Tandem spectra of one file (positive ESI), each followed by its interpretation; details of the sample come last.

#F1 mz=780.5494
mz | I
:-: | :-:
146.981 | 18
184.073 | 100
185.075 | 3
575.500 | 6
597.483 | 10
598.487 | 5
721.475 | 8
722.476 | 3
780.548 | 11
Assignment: Ion formula probably C42H80NNaO8P+. (p = 0.62). tR 739 s.
Assigned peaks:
- 146.981: C2H5NaO4P+
- 721.475: C39H71NaO8P+ (C3H9N lost)
- 780.548: precursor

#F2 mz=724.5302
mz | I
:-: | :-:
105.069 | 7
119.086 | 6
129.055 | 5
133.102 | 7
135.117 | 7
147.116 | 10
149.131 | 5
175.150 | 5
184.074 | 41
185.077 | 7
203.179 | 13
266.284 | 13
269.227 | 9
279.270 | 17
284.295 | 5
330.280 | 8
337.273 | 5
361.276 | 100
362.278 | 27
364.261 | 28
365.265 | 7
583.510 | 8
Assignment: Ion formula probably C41H75NO7P+. This scan alone may not settle the call. (p = 0.68). tR 744 s.
Assigned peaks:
- 105.069: C8H9+
- 119.086: C9H11+
- 129.055: C6H9O3+
- 133.102: C10H13+
- 135.117: C10H15+
- 147.116: C11H15+
- 149.131: C11H17+
- 203.179: C15H23+
- 266.284: C18H36N+
- 269.227: C20H29+
- 279.270: C19H35O+
- 284.295: C18H38NO+
- 330.280: C22H36NO+
- 337.273: C21H37O3+
- 583.510: C39H67O3+

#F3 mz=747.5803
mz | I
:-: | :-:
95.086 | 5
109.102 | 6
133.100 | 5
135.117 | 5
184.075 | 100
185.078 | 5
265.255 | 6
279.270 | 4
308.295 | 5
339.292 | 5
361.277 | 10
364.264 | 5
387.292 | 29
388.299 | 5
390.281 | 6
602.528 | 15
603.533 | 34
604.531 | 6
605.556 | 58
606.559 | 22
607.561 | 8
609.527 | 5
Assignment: Small ions: 109.102 C8H13+, 95.086 C7H11+. tR 748 s.

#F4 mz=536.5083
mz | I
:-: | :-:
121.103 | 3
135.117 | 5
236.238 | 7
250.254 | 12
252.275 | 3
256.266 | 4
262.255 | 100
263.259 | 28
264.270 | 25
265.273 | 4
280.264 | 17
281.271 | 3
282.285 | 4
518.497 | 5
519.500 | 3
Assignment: Ion formula probably C34H66NO3+. The call may need more than this one scan. tR 747 s.

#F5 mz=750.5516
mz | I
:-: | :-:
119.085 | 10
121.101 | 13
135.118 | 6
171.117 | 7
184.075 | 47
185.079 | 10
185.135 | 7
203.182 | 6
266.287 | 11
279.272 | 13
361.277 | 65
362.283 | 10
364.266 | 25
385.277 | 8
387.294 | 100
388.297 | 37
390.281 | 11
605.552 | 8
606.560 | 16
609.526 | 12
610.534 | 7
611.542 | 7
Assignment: Tentative formulas, best first: C43H76NO9+ (score 0.16, explains 88%). Mass differences fit C2H8NO4P to 609.526. Small ions: 119.085 C9H11+. tR 750 s.

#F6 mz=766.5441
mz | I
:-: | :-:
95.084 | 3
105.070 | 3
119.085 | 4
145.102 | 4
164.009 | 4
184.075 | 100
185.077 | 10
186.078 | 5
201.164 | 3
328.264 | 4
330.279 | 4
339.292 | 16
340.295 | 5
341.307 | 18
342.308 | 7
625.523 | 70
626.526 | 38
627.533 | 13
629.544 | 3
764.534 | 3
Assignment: Ion formula probably C43H77NO8P+. This scan alone may not settle the call. (p = 0.83). tR 746 s.
Assigned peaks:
- 119.085: C9H11+
- 164.009: C4H7NO4P+
- 330.279: C22H36NO+
- 627.533: C41H71O4+

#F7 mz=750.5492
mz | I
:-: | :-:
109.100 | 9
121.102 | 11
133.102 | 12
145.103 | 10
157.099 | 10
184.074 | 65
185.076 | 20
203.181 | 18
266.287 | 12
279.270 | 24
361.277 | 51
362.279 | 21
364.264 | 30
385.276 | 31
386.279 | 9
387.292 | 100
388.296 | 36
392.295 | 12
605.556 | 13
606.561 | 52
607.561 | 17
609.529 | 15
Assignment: Ion formula probably C43H77NO7P+. This scan alone may not settle the call. (p = 0.82). tR 747 s.
Assigned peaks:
- 109.100: C8H13+
- 121.102: C9H13+
- 133.102: C10H13+
- 157.099: C12H13+
- 606.561: C42H72NO+

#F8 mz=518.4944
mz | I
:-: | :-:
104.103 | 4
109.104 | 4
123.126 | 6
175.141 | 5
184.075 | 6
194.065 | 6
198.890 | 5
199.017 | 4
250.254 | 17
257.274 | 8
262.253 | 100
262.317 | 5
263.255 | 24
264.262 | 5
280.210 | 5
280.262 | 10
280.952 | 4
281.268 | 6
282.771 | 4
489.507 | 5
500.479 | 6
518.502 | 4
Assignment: A weak lead: Cer 34:2;O2, C34H65NO3, [M+H-H2O]+. (p = 0.61). tR 744 s.
Assigned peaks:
- 250.254: C17H32N+
- 262.253: C18H32N+
- 280.262: C18H34NO+
- 500.479: C34H62NO+ (H2O lost)

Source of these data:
Organism: Homo sapiens
Acquired on: maXis
Method: organic extract, maXis
Material: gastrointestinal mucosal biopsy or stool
Title: Human dataset
